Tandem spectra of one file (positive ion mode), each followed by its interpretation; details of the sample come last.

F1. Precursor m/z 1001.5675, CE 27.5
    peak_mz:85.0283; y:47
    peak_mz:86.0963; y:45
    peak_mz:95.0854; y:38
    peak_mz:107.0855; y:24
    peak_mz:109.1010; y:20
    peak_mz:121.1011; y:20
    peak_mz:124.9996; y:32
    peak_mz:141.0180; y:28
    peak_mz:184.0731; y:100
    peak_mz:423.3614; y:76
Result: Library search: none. Formula: undetermined. Fragments with one fitting formula: 141.0180 C6H5O4+, 121.1011 C9H13+, 109.1010 C8H13+, 107.0855 C8H11+, 95.0854 C7H11+, 86.0963 C5H12N+, 85.0283 C4H5O2+.

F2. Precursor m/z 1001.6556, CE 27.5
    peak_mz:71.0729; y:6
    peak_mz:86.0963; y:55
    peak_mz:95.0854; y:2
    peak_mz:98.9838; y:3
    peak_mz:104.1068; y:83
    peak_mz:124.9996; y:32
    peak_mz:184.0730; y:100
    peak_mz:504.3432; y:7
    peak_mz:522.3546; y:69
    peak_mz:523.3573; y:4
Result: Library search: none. Formula: undetermined. Fragments with one fitting formula: 104.1068 C5H14NO+, 86.0963 C5H12N+. Possible markers: 104.1068 (choline).

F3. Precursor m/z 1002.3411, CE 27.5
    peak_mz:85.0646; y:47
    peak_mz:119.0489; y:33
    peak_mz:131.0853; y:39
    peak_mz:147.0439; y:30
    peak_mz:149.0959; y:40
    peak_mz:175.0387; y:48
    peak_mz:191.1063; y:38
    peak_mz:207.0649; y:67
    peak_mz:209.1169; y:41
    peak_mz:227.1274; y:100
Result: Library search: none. Formula: undetermined. Fragments with one fitting formula: 149.0959 C10H13O+, 131.0853 C10H11+, 85.0646 C5H9O+.

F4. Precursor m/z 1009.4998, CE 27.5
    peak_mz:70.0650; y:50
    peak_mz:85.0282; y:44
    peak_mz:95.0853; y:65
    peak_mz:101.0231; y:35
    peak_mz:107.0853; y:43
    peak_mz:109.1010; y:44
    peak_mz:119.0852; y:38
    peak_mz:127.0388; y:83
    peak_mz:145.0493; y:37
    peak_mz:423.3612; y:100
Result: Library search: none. Formula: undetermined. Fragments with one fitting formula: 145.0493 C6H9O4+, 127.0388 C6H7O3+, 119.0852 C9H11+, 109.1010 C8H13+, 107.0853 C8H11+, 101.0231 C4H5O3+, 95.0853 C7H11+, 85.0282 C4H5O2+, 70.0650 C4H8N+. Possible markers: 70.0650 (proline immonium).

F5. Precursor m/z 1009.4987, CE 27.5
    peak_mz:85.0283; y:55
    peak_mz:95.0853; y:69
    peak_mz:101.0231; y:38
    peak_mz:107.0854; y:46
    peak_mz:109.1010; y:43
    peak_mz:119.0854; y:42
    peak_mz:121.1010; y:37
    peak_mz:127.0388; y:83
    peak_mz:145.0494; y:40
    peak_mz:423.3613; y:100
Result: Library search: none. Formula: undetermined. Fragments with one fitting formula: 145.0494 C6H9O4+, 127.0388 C6H7O3+, 121.1010 C9H13+, 119.0854 C9H11+, 109.1010 C8H13+, 107.0854 C8H11+, 101.0231 C4H5O3+, 95.0853 C7H11+, 85.0283 C4H5O2+.

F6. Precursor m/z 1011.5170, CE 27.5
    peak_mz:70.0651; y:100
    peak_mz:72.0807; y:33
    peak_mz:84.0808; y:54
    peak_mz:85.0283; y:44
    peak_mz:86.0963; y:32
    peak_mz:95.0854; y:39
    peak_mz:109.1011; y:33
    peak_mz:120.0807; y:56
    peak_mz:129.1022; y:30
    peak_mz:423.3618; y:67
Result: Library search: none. Formula: undetermined. Fragments with one fitting formula: 129.1022 C6H13N2O+, 120.0807 C8H10N+, 109.1011 C8H13+, 95.0854 C7H11+, 86.0963 C5H12N+, 85.0283 C4H5O2+, 84.0808 C5H10N+, 72.0807 C4H10N+, 70.0651 C4H8N+. Possible markers: 120.0807 (phenylalanine immonium), 86.0963 (leucine or isoleucine immonium), 84.0808 (lysine or pipecolate immonium).

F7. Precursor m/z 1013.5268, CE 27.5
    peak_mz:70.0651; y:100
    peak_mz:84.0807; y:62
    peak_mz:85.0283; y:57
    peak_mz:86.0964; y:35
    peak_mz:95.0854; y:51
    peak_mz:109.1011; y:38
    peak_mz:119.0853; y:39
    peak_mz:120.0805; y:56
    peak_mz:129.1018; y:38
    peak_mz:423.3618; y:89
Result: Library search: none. Formula: undetermined. Fragments with one fitting formula: 129.1018 C6H13N2O+, 120.0805 C8H10N+, 119.0853 C9H11+, 109.1011 C8H13+, 95.0854 C7H11+, 86.0964 C5H12N+, 85.0283 C4H5O2+, 84.0807 C5H10N+, 70.0651 C4H8N+. Possible markers: 120.0805 (phenylalanine immonium), 86.0964 (leucine or isoleucine immonium), 84.0807 (lysine or pipecolate immonium).

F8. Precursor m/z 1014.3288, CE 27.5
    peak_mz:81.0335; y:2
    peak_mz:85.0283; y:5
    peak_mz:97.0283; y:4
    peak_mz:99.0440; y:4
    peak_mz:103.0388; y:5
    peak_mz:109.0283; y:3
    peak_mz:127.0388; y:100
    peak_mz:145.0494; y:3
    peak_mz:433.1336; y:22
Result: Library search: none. Formula: undetermined. Fragments with one fitting formula: 127.0388 C6H7O3+, 103.0388 C4H7O3+, 85.0283 C4H5O2+.

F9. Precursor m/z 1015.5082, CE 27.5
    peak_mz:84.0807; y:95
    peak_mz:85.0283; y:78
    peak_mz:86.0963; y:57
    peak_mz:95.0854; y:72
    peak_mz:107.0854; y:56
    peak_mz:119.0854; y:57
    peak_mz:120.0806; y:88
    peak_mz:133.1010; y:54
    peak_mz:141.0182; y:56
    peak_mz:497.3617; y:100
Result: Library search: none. Formula: undetermined. Fragments with one fitting formula: 141.0182 C6H5O4+, 133.1010 C10H13+, 120.0806 C8H10N+, 119.0854 C9H11+, 107.0854 C8H11+, 95.0854 C7H11+, 86.0963 C5H12N+, 85.0283 C4H5O2+, 84.0807 C5H10N+. Possible markers: 120.0806 (phenylalanine immonium), 86.0963 (leucine or isoleucine immonium), 84.0807 (lysine or pipecolate immonium).

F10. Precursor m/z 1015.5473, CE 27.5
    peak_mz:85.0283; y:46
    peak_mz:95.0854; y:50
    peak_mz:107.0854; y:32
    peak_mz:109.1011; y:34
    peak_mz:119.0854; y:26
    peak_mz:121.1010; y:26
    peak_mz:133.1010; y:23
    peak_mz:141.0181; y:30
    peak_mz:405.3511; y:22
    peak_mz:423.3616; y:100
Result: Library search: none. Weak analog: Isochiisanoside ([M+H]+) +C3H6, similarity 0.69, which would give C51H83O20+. Formula: undetermined. Fragments with one fitting formula: 141.0181 C6H5O4+, 133.1010 C10H13+, 121.1010 C9H13+, 119.0854 C9H11+, 109.1011 C8H13+, 107.0854 C8H11+, 95.0854 C7H11+, 85.0283 C4H5O2+.

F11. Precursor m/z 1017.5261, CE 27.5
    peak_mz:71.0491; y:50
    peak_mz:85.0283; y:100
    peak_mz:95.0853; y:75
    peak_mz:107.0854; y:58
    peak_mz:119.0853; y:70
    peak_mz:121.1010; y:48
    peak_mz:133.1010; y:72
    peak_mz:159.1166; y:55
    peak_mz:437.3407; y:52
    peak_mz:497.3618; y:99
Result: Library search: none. Formula: undetermined. Fragments with one fitting formula: 159.1166 C12H15+, 133.1010 C10H13+, 121.1010 C9H13+, 119.0853 C9H11+, 107.0854 C8H11+, 95.0853 C7H11+, 85.0283 C4H5O2+, 71.0491 C4H7O+.

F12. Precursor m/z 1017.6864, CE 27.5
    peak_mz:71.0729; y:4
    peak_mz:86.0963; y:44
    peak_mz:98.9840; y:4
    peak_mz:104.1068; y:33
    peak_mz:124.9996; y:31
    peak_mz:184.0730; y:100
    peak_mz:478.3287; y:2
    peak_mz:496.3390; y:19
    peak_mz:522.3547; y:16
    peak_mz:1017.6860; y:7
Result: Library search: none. Formula: undetermined. Fragments with one fitting formula: 104.1068 C5H14NO+, 86.0963 C5H12N+. Possible markers: 104.1068 (choline).

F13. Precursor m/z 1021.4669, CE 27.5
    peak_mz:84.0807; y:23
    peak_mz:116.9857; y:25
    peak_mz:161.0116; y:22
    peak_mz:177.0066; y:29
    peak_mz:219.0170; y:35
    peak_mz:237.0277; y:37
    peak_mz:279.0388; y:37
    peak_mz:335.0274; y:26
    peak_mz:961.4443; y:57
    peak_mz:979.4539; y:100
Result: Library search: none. Formula: undetermined. Precursor loses C2H2O to 979.4539, C2H4O2 to 961.4443. Fragments with one fitting formula: 84.0807 C5H10N+. Possible markers: 84.0807 (lysine or pipecolate immonium).

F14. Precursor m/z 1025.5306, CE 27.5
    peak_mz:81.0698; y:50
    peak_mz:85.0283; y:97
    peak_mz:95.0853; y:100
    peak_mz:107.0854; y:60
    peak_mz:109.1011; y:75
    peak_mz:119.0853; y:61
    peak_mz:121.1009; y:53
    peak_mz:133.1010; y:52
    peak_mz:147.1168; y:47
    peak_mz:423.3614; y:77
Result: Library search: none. Formula: undetermined. Fragments with one fitting formula: 147.1168 C11H15+, 133.1010 C10H13+, 121.1009 C9H13+, 119.0853 C9H11+, 109.1011 C8H13+, 107.0854 C8H11+, 95.0853 C7H11+, 85.0283 C4H5O2+, 81.0698 C6H9+.

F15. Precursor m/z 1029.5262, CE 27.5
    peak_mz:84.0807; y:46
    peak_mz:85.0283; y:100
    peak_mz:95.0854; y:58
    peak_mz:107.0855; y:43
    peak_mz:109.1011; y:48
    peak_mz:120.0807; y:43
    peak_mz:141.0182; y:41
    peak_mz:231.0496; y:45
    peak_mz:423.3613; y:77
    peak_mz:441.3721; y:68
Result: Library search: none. Formula: undetermined. Fragments with one fitting formula: 141.0182 C6H5O4+, 120.0807 C8H10N+, 109.1011 C8H13+, 107.0855 C8H11+, 95.0854 C7H11+, 85.0283 C4H5O2+, 84.0807 C5H10N+. Possible markers: 120.0807 (phenylalanine immonium), 84.0807 (lysine or pipecolate immonium).

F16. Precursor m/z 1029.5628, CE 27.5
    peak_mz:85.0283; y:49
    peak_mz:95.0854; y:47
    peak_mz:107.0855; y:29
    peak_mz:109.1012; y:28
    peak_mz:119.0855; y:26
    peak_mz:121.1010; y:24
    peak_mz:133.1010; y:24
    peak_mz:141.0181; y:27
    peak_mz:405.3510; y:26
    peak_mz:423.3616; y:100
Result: Likely formula C52H84O20 ([M+H]+, ion C52H85O20+).
Peak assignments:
  85.0283 = C4H5O2+
  95.0854 = C7H11+
  107.0855 = C8H11+
  109.1012 = C8H13+
  119.0855 = C9H11+
  121.1010 = C9H13+
  133.1010 = C10H13+
  141.0181 = C6H5O4+
  405.3510 = C30H45+
  423.3616 = C30H47O+

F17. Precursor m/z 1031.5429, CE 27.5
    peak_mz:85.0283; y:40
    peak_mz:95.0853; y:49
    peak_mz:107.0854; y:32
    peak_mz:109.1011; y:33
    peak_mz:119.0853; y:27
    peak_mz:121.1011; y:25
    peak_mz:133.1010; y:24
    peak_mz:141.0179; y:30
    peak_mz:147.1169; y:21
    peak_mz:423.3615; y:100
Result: Likely formula C51H82O21 ([M+H]+, ion C51H83O21+).
Peak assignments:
  85.0283 = C4H5O2+
  95.0853 = C7H11+
  107.0854 = C8H11+
  109.1011 = C8H13+
  119.0853 = C9H11+
  121.1011 = C9H13+
  133.1010 = C10H13+
  141.0179 = C6H5O4+
  147.1169 = C11H15+
  423.3615 = C30H47O+

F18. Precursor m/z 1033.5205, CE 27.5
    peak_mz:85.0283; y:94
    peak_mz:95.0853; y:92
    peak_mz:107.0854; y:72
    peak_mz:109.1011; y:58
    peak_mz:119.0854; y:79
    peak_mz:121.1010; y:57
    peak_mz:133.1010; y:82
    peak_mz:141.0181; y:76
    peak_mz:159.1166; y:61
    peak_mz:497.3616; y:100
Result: Ion formula probably C50H81O22+.
Peak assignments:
  85.0283 = C4H5O2+
  95.0853 = C7H11+
  107.0854 = C8H11+
  109.1011 = C8H13+
  119.0854 = C9H11+
  121.1010 = C9H13+
  133.1010 = C10H13+
  141.0181 = C6H5O4+
  159.1166 = C12H15+
  497.3616 = C32H49O4+

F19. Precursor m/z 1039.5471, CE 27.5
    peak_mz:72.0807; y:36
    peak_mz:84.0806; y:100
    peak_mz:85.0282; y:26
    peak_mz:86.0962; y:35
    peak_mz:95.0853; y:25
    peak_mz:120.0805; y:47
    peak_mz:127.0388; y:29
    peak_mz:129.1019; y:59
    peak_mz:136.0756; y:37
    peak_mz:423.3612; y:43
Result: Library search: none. Formula: undetermined. Fragments with one fitting formula: 136.0756 C8H10NO+, 129.1019 C6H13N2O+, 127.0388 C6H7O3+, 120.0805 C8H10N+, 95.0853 C7H11+, 86.0962 C5H12N+, 85.0282 C4H5O2+, 84.0806 C5H10N+, 72.0807 C4H10N+. Possible markers: 136.0756 (tyrosine immonium), 120.0805 (phenylalanine immonium), 86.0962 (leucine or isoleucine immonium).

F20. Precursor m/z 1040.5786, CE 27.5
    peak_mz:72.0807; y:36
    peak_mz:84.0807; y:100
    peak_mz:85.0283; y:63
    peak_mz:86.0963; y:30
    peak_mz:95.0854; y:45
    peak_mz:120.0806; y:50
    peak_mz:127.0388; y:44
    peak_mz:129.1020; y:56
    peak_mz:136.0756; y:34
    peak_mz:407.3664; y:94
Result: Ion formula probably C53H86NO19+.
Peak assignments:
  85.0283 = C4H5O2+
  95.0854 = C7H11+
  127.0388 = C6H7O3+
  407.3664 = C30H47+

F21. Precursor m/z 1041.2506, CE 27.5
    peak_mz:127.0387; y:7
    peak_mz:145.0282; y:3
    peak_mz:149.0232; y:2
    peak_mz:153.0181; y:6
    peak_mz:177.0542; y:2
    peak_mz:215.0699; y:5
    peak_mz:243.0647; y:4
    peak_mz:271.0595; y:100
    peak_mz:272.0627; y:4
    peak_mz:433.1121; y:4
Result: Ion formula probably C48H49O26+.
Peak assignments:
  127.0387 = C6H7O3+
  153.0181 = C7H5O4+
  215.0699 = C13H11O3+
  243.0647 = C14H11O4+
  271.0595 = C15H11O5+

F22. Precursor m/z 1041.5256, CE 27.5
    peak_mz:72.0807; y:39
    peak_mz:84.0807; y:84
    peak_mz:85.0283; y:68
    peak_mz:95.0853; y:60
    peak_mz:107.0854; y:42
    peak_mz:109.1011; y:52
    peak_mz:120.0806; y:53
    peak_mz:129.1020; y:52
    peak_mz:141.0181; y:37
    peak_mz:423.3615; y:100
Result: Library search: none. Formula: undetermined. Fragments with one fitting formula: 141.0181 C6H5O4+, 129.1020 C6H13N2O+, 120.0806 C8H10N+, 109.1011 C8H13+, 107.0854 C8H11+, 95.0853 C7H11+, 85.0283 C4H5O2+, 84.0807 C5H10N+, 72.0807 C4H10N+. Possible markers: 120.0806 (phenylalanine immonium), 84.0807 (lysine or pipecolate immonium).

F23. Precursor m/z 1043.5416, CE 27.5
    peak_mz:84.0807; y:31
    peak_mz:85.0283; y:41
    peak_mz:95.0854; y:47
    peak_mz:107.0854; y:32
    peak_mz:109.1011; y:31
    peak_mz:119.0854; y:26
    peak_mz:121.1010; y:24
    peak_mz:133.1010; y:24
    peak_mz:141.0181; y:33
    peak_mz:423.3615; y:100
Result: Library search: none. Formula: undetermined. Fragments with one fitting formula: 141.0181 C6H5O4+, 133.1010 C10H13+, 121.1010 C9H13+, 119.0854 C9H11+, 109.1011 C8H13+, 107.0854 C8H11+, 95.0854 C7H11+, 85.0283 C4H5O2+, 84.0807 C5H10N+. Possible markers: 84.0807 (lysine or pipecolate immonium).

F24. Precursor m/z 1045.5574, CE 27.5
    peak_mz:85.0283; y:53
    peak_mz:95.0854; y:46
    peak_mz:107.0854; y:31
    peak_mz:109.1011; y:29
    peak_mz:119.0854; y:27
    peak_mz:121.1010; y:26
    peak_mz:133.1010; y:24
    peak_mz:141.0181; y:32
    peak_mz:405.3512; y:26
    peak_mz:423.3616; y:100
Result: Likely formula C52H84O21 ([M+H]+, ion C52H85O21+).
Peak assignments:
  85.0283 = C4H5O2+
  95.0854 = C7H11+
  107.0854 = C8H11+
  109.1011 = C8H13+
  119.0854 = C9H11+
  121.1010 = C9H13+
  133.1010 = C10H13+
  141.0181 = C6H5O4+
  405.3512 = C30H45+
  423.3616 = C30H47O+

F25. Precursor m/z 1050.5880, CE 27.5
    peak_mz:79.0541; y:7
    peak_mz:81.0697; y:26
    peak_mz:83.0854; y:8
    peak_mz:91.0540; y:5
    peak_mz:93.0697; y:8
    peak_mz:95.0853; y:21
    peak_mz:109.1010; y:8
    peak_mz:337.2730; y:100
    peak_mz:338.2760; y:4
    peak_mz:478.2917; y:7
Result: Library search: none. Formula: undetermined. Fragments with one fitting formula: 109.1010 C8H13+, 95.0853 C7H11+, 93.0697 C7H9+, 91.0540 C7H7+, 83.0854 C6H11+, 81.0697 C6H9+, 79.0541 C6H7+.

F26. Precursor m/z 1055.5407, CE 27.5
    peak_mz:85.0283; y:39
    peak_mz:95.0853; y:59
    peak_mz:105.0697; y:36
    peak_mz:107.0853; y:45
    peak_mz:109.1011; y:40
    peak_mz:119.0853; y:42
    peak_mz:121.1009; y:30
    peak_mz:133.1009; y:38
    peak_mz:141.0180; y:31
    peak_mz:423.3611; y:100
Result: Ion formula probably C53H83O21+.
Peak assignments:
  85.0283 = C4H5O2+
  95.0853 = C7H11+
  105.0697 = C8H9+
  107.0853 = C8H11+
  109.1011 = C8H13+
  119.0853 = C9H11+
  121.1009 = C9H13+
  133.1009 = C10H13+
  141.0180 = C6H5O4+
  423.3611 = C30H47O+

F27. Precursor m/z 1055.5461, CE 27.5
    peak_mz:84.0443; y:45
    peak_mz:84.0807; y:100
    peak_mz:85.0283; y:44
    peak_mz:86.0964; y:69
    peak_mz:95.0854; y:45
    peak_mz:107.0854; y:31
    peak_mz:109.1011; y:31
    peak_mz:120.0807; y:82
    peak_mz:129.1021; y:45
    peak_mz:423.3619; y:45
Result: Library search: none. Formula: undetermined. Fragments with one fitting formula: 129.1021 C6H13N2O+, 120.0807 C8H10N+, 109.1011 C8H13+, 107.0854 C8H11+, 95.0854 C7H11+, 86.0964 C5H12N+, 85.0283 C4H5O2+, 84.0807 C5H10N+, 84.0443 C4H6NO+. Possible markers: 120.0807 (phenylalanine immonium), 86.0964 (leucine or isoleucine immonium), 84.0807 (lysine or pipecolate immonium).

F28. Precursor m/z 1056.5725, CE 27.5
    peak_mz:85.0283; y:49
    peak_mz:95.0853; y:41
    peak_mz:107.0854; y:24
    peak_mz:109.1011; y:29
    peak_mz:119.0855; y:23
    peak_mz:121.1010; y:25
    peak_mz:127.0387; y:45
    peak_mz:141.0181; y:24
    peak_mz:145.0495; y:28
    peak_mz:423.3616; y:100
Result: Likely formula C53H82O20 ([M+NH4]+, ion C53H86NO20+).
Ranked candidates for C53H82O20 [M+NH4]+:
  3-Rha(1-2)Ara(1-2)GluA-22-DDMP Soyasaponenol B (NMR), CC1=C(O)C(=O)CC(OC2CC(C)(C)CC3C4=CCC5C6(C)CCC(OC7OC(C(=O)O)C(O)C(O)C7OC7OCC(O)C(O)C7OC7OC(C)C(O)C(O)C7O)C(C)(CO)C6CCC5(C)C4(C)CCC23C)O1 0.17
  not listed 0.83
Peak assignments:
  85.0283 = C4H5O2+
  95.0853 = C7H11+
  107.0854 = C8H11+
  109.1011 = C8H13+
  119.0855 = C9H11+
  121.1010 = C9H13+
  127.0387 = C6H7O3+
  141.0181 = C6H5O4+
  145.0495 = C6H9O4+
  423.3616 = C30H47O+

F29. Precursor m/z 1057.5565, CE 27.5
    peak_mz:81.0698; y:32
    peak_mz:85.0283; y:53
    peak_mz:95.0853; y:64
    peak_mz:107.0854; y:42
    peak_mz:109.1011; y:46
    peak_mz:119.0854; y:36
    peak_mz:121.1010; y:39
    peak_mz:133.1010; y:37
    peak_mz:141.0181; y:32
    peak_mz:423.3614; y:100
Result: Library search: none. Formula: undetermined. Fragments with one fitting formula: 141.0181 C6H5O4+, 133.1010 C10H13+, 121.1010 C9H13+, 119.0854 C9H11+, 109.1011 C8H13+, 107.0854 C8H11+, 95.0853 C7H11+, 85.0283 C4H5O2+, 81.0698 C6H9+.

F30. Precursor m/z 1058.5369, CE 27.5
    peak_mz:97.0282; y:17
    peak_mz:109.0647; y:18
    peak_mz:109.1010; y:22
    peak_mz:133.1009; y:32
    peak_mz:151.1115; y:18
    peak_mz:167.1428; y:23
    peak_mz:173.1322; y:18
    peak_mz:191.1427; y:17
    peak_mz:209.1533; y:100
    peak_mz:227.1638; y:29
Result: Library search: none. Formula: undetermined. Fragments with one fitting formula: 173.1322 C13H17+, 167.1428 C11H19O+, 151.1115 C10H15O+, 133.1009 C10H13+, 109.1010 C8H13+, 109.0647 C7H9O+, 97.0282 C5H5O2+.

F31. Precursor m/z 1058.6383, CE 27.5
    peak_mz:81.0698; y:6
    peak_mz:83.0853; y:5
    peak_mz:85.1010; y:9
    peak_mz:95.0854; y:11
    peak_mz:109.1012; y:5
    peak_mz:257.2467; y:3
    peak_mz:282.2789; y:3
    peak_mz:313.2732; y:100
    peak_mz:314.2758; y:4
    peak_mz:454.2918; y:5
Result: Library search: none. Formula: undetermined. Fragments with one fitting formula: 109.1012 C8H13+, 95.0854 C7H11+, 85.1010 C6H13+, 83.0853 C6H11+, 81.0698 C6H9+.

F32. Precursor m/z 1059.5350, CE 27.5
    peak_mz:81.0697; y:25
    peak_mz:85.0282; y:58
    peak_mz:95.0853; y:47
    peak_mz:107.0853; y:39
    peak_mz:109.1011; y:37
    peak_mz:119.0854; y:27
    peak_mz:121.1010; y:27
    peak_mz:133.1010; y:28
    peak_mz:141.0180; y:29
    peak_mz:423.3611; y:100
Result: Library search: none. Formula: undetermined. Fragments with one fitting formula: 141.0180 C6H5O4+, 133.1010 C10H13+, 121.1010 C9H13+, 119.0854 C9H11+, 109.1011 C8H13+, 107.0853 C8H11+, 95.0853 C7H11+, 85.0282 C4H5O2+, 81.0697 C6H9+.

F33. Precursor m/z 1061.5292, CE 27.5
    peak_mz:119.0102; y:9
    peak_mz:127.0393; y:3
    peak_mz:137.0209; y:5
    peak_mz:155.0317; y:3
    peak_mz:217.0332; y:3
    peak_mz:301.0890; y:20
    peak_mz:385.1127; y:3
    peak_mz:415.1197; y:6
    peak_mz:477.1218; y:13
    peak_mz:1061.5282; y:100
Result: [M+Na]+ of C53H82O20; a weak lead is 3-Rha(1-2)Ara(1-2)GluA-22-DDMP Soyasaponenol B (NMR), CC1=C(O)C(=O)CC(OC2CC(C)(C)CC3C4=CCC5C6(C)CCC(OC7OC(C(=O)O)C(O)C(O)C7OC7OCC(O)C(O)C7OC7OC(C)C(O)C(O)C7O)C(C)(CO)C6CCC5(C)C4(C)CCC23C)O1 or something close to it.
Ranked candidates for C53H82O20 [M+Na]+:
  3-Rha(1-2)Ara(1-2)GluA-22-DDMP Soyasaponenol B (NMR), CC1=C(O)C(=O)CC(OC2CC(C)(C)CC3C4=CCC5C6(C)CCC(OC7OC(C(=O)O)C(O)C(O)C7OC7OCC(O)C(O)C7OC7OC(C)C(O)C(O)C7O)C(C)(CO)C6CCC5(C)C4(C)CCC23C)O1 0.51
  not listed 0.49
Peak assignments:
  119.0102 = C5H4NaO2+
  127.0393 = C6H7O3+
  137.0209 = C5H6NaO3+
  155.0317 = C5H8NaO4+
  217.0332 = C8H9O7+
  301.0890 = C11H18NaO8+
  385.1127 = C17H21O10+
  415.1197 = C16H24NaO11+
  1061.5282 = precursor

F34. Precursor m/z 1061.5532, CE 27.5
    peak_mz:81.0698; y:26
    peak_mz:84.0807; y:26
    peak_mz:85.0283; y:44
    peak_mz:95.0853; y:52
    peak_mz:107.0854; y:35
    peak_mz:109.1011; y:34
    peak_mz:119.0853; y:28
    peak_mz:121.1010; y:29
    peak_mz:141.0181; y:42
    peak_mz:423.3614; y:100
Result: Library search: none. Formula: undetermined. Fragments with one fitting formula: 141.0181 C6H5O4+, 121.1010 C9H13+, 119.0853 C9H11+, 109.1011 C8H13+, 107.0854 C8H11+, 95.0853 C7H11+, 85.0283 C4H5O2+, 84.0807 C5H10N+, 81.0698 C6H9+. Possible markers: 84.0807 (lysine or pipecolate immonium).

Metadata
Source given for the study: Glycine max
Instrument: Q Exactive
Dataset: Reference metabolome of Glycine max, several tissues, redundant spectra removed
